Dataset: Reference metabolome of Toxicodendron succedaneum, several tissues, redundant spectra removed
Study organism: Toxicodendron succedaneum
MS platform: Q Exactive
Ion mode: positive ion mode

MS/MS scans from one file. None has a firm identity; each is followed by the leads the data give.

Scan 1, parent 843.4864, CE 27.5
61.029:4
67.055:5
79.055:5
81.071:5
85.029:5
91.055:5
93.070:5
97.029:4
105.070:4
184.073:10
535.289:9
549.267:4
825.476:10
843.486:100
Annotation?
Precursor loses H2O to 825.476. Low-mass fragments fit 93.070 C7H9+, 91.055 C7H7+, 85.029 C4H5O2+. Possible markers: 91.055 (benzyl or tropylium). No formula scored well. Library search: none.

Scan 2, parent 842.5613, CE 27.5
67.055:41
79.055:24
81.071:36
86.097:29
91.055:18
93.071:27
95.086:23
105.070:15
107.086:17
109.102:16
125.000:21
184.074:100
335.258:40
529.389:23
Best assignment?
Low-mass fragments fit 95.086 C7H11+, 93.071 C7H9+, 86.097 C5H12N+. No formula scored well. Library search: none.

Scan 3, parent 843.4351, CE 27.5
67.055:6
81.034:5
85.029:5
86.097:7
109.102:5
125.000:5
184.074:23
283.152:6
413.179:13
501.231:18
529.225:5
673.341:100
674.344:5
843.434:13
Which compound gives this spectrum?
Ion C40H68NaO17+, likely [M+Na]+ of C40H68O17; structure open.

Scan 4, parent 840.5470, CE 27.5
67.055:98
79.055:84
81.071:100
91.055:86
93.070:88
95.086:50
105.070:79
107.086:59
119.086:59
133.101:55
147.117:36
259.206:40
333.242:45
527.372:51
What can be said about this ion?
Low-mass fragments fit 105.070 C8H9+, 93.070 C7H9+, 91.055 C7H7+. Possible markers: 91.055 (benzyl or tropylium). No formula scored well. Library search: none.

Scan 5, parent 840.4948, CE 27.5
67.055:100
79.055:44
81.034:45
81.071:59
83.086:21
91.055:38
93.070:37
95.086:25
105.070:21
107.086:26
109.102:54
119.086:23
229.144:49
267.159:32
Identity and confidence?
Low-mass fragments fit 109.102 C8H13+, 93.070 C7H9+, 91.055 C7H7+. Possible markers: 91.055 (benzyl or tropylium). No formula scored well. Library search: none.

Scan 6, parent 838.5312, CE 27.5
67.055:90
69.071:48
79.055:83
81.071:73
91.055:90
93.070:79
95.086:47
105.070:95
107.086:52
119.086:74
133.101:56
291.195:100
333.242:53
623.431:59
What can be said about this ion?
Fragments: 291.195 C18H27O3+, 105.070 C8H9+. Best ion formula, uncertain: C45H76NO13+.

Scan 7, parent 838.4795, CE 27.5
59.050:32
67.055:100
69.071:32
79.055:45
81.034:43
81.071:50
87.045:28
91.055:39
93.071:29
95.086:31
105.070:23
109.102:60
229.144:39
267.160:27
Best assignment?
Low-mass fragments fit 109.102 C8H13+, 95.086 C7H11+, 93.071 C7H9+. No formula scored well. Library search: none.

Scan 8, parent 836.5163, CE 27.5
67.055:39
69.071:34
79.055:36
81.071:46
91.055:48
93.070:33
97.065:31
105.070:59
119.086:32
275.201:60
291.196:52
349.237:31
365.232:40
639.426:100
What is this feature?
Ion C45H74NO13+, likely [M+NH4]+ of C45H70O13; structure open.

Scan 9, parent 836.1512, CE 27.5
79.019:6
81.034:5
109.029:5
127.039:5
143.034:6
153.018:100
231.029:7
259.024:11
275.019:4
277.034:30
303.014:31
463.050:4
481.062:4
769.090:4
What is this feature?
Best ion formula, uncertain: C35H34NO23+. Likely class: Tannins.

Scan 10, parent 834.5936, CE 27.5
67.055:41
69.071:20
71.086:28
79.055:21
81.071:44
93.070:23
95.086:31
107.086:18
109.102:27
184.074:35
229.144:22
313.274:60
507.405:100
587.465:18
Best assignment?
Low-mass fragments fit 109.102 C8H13+, 95.086 C7H11+, 81.071 C6H9+. No formula scored well. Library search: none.

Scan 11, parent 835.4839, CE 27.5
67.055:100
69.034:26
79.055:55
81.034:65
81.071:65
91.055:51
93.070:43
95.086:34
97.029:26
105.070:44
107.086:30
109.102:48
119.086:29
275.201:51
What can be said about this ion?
Low-mass fragments fit 109.102 C8H13+, 91.055 C7H7+, 81.071 C6H9+. Possible markers: 91.055 (benzyl or tropylium). No formula scored well. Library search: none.

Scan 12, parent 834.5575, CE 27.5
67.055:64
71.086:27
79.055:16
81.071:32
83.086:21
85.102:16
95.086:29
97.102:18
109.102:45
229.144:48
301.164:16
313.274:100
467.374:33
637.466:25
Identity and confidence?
Low-mass fragments fit 109.102 C8H13+, 95.086 C7H11+, 83.086 C6H11+. No formula scored well. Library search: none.

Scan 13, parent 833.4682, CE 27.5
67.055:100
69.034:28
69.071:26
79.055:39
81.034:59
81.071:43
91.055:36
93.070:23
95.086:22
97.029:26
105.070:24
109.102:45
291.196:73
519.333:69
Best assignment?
Low-mass fragments fit 109.102 C8H13+, 97.029 C5H5O2+, 91.055 C7H7+. Possible markers: 91.055 (benzyl or tropylium). No formula scored well. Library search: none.

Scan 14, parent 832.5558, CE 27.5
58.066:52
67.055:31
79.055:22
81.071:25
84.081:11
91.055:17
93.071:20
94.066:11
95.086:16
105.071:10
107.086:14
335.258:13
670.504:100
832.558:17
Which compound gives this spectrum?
Precursor loses C6H10O5 to 670.504. Low-mass fragments fit 95.086 C7H11+, 93.071 C7H9+, 91.055 C7H7+. Possible markers: 91.055 (benzyl or tropylium). No formula scored well. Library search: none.

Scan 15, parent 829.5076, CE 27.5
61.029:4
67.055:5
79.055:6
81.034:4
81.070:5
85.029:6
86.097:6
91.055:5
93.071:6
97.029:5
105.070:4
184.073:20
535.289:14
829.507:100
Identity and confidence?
Low-mass fragments fit 93.071 C7H9+, 91.055 C7H7+, 86.097 C5H12N+. Possible markers: 91.055 (benzyl or tropylium). No formula scored well. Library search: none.

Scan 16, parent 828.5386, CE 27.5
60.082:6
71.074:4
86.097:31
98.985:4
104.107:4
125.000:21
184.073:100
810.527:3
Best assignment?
Assigned ions: 184.073 C5H15NO4P+, 86.097 C5H12N+. Ion C44H79NO11P+, likely [M+H]+ of C44H78NO11P; structure open. Likely class: Glycerophospholipids.
Structure candidates for C44H78NO11P [M+H]+, most likely first: CCCCCC=CCC1C(=CC2OC2CCCC(=O)OC(COC(=O)CCCCCCCCCCCCCCC)COP(=O)([O-])OCC[N+](C)(C)C)C(=O)CC1O 46% | CCCCCCCCCCCCCCCC(=O)OCC(COP(=O)([O-])OCC[N+](C)(C)C)OC(=O)CCCC=CCC1OC1C=C1C(=O)CC(O)C1CCCCC 4% | CCCCCC=CCC1OC1C=C1C(=O)CC(O)C1CCCC(=O)OC(COC(=O)CCCCCCCCCCCCCCC)COP(=O)([O-])OCC[N+](C)(C)C 4% | none of these 46%

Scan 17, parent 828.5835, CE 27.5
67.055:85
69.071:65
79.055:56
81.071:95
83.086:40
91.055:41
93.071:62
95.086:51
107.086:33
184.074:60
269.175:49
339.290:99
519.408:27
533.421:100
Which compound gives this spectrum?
Low-mass fragments fit 95.086 C7H11+, 93.071 C7H9+, 91.055 C7H7+. Possible markers: 91.055 (benzyl or tropylium). No formula scored well. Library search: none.

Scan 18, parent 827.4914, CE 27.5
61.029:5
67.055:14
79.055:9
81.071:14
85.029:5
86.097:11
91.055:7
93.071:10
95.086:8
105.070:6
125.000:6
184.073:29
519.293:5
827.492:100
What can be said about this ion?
Low-mass fragments fit 95.086 C7H11+, 93.071 C7H9+, 86.097 C5H12N+. No formula scored well. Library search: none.

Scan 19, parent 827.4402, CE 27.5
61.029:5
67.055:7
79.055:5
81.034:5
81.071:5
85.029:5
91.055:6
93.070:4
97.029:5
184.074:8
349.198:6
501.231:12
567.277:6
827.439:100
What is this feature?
Low-mass fragments fit 97.029 C5H5O2+, 85.029 C4H5O2+, 81.034 C5H5O+. No formula scored well. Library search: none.

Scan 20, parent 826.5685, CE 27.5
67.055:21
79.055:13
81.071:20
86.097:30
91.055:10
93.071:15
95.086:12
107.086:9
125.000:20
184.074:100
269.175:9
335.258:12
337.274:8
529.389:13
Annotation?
Low-mass fragments fit 95.086 C7H11+, 93.071 C7H9+, 91.055 C7H7+. No formula scored well. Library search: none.

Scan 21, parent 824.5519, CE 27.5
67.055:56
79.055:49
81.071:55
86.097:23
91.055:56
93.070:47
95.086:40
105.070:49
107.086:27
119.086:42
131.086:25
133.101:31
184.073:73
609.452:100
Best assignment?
Low-mass fragments fit 105.070 C8H9+, 93.070 C7H9+, 91.055 C7H7+. Possible markers: 91.055 (benzyl or tropylium). No formula scored well. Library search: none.

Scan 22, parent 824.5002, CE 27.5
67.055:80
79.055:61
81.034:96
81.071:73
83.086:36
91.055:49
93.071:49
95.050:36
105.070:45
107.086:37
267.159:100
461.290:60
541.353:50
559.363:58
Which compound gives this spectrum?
Low-mass fragments fit 105.070 C8H9+, 93.071 C7H9+, 91.055 C7H7+. Possible markers: 91.055 (benzyl or tropylium). No formula scored well. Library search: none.

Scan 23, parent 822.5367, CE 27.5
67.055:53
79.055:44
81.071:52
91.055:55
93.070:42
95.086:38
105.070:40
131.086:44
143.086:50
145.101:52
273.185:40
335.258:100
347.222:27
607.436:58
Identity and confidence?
Low-mass fragments fit 145.101 C11H13+, 143.086 C11H11+, 91.055 C7H7+. Possible markers: 91.055 (benzyl or tropylium). No formula scored well. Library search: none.

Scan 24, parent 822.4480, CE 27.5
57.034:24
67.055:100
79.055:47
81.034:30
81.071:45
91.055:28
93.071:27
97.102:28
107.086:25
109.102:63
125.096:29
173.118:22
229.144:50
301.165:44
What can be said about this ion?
Low-mass fragments fit 125.096 C8H13O+, 109.102 C8H13+, 91.055 C7H7+. Possible markers: 91.055 (benzyl or tropylium). No formula scored well. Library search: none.

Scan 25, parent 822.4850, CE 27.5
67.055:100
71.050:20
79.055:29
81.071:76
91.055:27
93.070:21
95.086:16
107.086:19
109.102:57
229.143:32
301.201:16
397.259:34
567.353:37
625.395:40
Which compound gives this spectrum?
Main product ions: 625.395 C34H57O10+, 567.353 C31H51O9+, 397.259 C22H37O6+, 109.102 C8H13+, 81.071 C6H9+, 67.055 C5H7+. Ion C40H72NO16+, likely [M+NH4]+ of C40H68O16; structure open.

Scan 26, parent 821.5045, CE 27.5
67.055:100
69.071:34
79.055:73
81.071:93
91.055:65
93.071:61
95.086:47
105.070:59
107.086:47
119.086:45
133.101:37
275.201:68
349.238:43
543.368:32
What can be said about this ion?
Low-mass fragments fit 105.070 C8H9+, 93.071 C7H9+, 91.055 C7H7+. Possible markers: 91.055 (benzyl or tropylium). No formula scored well. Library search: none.

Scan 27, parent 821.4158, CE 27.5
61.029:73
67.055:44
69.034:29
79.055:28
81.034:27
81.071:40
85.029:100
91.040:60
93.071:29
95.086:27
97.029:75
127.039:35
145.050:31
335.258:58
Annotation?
Assigned ions: 97.029 C5H5O2+, 85.029 C4H5O2+, 61.029 C2H5O2+. Best ion formula, uncertain: C39H65O18+.

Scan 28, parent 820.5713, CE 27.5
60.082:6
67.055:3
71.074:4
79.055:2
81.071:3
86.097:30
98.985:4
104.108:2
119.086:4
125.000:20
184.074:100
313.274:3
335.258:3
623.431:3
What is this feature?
Best ion formula, uncertain: C43H83NO11P+.

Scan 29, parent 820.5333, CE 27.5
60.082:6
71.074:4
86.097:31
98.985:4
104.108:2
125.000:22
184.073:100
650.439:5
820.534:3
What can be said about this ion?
Peaks explained: 184.073 C5H15NO4P+, 125.000 C2H6O4P+, 86.097 C5H12N+, 60.082 C3H10N+. Best ion formula, uncertain: C42H79NO12P+.
